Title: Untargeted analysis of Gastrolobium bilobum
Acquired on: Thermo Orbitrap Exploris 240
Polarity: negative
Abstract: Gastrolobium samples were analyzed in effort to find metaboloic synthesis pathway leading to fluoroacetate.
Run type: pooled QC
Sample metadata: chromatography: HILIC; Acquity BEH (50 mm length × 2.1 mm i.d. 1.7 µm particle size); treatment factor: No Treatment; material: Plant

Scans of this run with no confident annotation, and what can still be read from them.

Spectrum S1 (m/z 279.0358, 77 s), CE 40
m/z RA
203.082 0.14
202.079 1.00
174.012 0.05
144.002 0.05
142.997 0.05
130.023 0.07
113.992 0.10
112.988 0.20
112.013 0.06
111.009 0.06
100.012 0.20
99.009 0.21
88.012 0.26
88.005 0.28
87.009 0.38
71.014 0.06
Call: Ion formula probably C9H11O10-. Another ion of the same compound would help confirm this. Some main peaks are unassigned, so the spectrum may be mixed.

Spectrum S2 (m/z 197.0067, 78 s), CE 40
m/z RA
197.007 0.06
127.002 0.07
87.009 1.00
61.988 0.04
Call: C6H6NaO6-; most likely C6H8O6 as [M+Na-2H]-. No structure assigned. Another ion of the same compound would help confirm this.
Assigned peaks: 87.009: C3H3O3-; 127.002: C3H4NaO4- loss of C3H2O2; 197.007: C6H6NaO6- precursor

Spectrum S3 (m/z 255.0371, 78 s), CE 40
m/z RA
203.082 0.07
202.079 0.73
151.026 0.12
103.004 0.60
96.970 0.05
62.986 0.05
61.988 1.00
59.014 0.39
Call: Unassigned.

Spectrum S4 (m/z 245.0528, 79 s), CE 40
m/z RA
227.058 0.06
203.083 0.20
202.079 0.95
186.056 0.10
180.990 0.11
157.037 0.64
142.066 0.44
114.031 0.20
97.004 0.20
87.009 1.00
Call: Ion formula probably C7H9N4O6-.
Assigned peaks: 87.009: C3H3O3-; 97.004: C3HN2O2-; 114.031: C3H4N3O2-; 157.037: C4H5N4O3- loss of C3H4O3

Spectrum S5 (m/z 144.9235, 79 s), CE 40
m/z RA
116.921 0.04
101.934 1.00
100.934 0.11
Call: Likely inorganic or metal-containing ion.

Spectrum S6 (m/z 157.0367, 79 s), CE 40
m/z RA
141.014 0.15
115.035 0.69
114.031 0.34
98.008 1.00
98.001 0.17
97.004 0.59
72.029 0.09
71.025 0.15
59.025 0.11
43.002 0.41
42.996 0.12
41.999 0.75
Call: The ion is C4H5N4O3-. A better scan would help confirm this. Some main peaks are unassigned, so the spectrum may be mixed.

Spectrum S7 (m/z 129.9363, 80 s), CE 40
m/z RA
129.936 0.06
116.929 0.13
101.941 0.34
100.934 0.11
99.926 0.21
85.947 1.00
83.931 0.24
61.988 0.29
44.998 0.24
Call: Likely inorganic or metal-containing ion.

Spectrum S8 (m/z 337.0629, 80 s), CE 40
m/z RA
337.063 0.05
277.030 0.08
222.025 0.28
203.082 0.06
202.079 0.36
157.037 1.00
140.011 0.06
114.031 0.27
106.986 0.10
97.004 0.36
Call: Ion formula probably C8H10N8NaO6-. Another ion of the same compound would help confirm this.
Assigned peaks: 97.004: C3HN2O2-; 106.986: C2N2NaO2-; 114.031: C3H4N3O2-; 140.011: C4H2N3O3-; 157.037: C4H5N4O3-; 222.025: C5H5N5NaO4-; 277.030: C7H6N6NaO5- loss of CH4N2O; 337.063: C8H10N8NaO6- precursor

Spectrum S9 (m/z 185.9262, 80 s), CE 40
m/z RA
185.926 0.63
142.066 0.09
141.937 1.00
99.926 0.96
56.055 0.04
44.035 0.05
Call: Likely inorganic or metal-containing ion.

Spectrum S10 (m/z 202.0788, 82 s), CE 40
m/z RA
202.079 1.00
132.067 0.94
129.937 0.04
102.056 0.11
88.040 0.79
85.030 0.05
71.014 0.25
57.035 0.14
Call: Unknown.

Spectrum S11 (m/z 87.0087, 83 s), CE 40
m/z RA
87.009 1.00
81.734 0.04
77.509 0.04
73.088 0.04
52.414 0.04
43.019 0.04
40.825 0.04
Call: The ion is C3H3O3-. A better scan would help confirm this.

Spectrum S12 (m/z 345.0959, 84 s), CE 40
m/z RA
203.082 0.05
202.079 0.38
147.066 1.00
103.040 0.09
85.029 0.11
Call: Unassigned.

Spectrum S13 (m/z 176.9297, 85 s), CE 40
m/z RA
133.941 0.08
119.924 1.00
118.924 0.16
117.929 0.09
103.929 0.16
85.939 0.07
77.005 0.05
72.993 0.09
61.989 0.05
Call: Likely inorganic or metal-containing ion.

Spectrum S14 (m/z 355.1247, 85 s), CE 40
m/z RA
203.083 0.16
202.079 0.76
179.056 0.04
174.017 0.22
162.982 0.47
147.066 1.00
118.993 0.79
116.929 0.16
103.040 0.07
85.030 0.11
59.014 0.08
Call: Ion formula probably C13H23O11-. Some main peaks are unassigned, so the spectrum may be mixed.

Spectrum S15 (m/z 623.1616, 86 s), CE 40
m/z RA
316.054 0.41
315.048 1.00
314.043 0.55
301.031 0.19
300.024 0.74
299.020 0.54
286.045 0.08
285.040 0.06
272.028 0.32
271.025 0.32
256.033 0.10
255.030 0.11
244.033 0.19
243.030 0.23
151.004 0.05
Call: The ion is C28H31O16-.
